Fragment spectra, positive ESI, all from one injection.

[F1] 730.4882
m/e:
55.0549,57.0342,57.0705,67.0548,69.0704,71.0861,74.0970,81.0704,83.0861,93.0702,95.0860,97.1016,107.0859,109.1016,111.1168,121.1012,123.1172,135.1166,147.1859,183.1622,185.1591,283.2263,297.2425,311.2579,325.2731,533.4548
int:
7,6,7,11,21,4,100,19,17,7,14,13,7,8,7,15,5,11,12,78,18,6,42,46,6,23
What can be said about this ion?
Low-mass fragments fit 81.0704 C6H9+, 74.0970 C4H12N+, 69.0704 C5H9+. Ranked ion formulas (unconfirmed): C42H68NO9+ (79% of fragment height). The first would be C42H67NO9 as [M+H]+. Observed at 14.8 min.

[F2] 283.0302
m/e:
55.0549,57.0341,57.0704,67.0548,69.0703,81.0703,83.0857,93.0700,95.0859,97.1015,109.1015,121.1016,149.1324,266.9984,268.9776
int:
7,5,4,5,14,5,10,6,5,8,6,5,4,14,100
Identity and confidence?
Reads as inorganic or metal-containing ion. A better scan would help confirm this. Observed at 14.9 min.

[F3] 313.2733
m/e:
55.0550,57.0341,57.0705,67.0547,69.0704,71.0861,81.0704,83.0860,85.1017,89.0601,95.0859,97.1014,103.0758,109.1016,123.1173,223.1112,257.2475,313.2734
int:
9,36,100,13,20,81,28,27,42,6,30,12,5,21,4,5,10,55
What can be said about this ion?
Probably MG 16:0, C19H38O4, as [M+H-H2O]+. Observed at 14.8 min.

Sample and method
Species: Synechococcus elongatus
MS platform: Q Exactive HF
Preparation in this study: Cells extracted with 20% or 80% methanol; analysed by LC-MS/MS on a Q Exactive HF.
Genotype: wild type
Strain: PCC 7942
Extract: 80% methanol
Study: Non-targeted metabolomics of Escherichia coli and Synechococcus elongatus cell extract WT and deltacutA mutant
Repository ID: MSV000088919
